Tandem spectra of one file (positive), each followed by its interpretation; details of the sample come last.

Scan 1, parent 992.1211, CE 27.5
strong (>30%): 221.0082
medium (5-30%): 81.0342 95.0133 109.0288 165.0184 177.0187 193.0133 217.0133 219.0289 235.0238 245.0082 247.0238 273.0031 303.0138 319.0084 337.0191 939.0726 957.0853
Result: By mass alone: 109.0288 C6H5O2+, 95.0133 C5H3O2+.

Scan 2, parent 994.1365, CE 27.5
strong (>30%): 221.0081
medium (5-30%): 81.0342 [C5H5O+] 109.0288 [C6H5O2+] 127.0392 [C6H7O3+] 165.0184 [C8H5O4+] 191.0339 [C10H7O4+] 193.0133 [C9H5O5+] 219.0289 [C11H7O5+] 247.0240 [C12H7O6+] 275.0186 [C13H7O7+] 303.0135 339.0350 [C14H11O10+] 703.0775 [C30H23O20+] 941.0898 [C40H29O27+ (loss of 2 H2O + NH3)]
weak (<5%): 231.0288 239.0182 [C10H7O7+] 259.0240 [C13H7O6+] 923.0789
Result: C40H36NO29+; most likely C40H32O29 as [M+NH4]+. No structure assigned. Likely class: Tannins.

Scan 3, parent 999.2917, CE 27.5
strong (>30%): 145.0285 [C9H5O2+] 147.0441 [C9H7O2+] 177.0547 [C10H9O3+]
medium (5-30%): 89.0392 [C7H5+] 91.0548 [C7H7+] 117.0338 [C8H5O+] 119.0495 [C8H7O+] 149.0598 [C9H9O2+]
weak (<5%): 109.0288
Result: Tentative composition C51H51O21+.
Ranked candidates for C51H50O21 [M+H]+: Vanicoside A, COc1cc(C=CC(=O)OCC2OC(OC3(COC(=O)C=Cc4ccc(O)cc4)OC(COC(=O)C=Cc4ccc(O)cc4)C(O)C3OC(=O)C=Cc3ccc(O)cc3)C(OC(C)=O)C(O)C2O)ccc1O: 16%; COc1cc(C=CC(=O)C(O)C2OC(OC3(COC(=O)C=Cc4ccc(O)cc4)OC(COC(=O)C=Cc4ccc(O)cc4)C(O)C3OC(=O)C=Cc3ccc(O)cc3)C(O)(C(C)=O)C(O)C2O)ccc1O: 12%; not listed: 72%

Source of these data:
Source given for the study: Persicaria chinensis
Acquired on: Q Exactive
Dataset: Reference metabolome of Persicaria chinensis, several tissues, redundant spectra removed
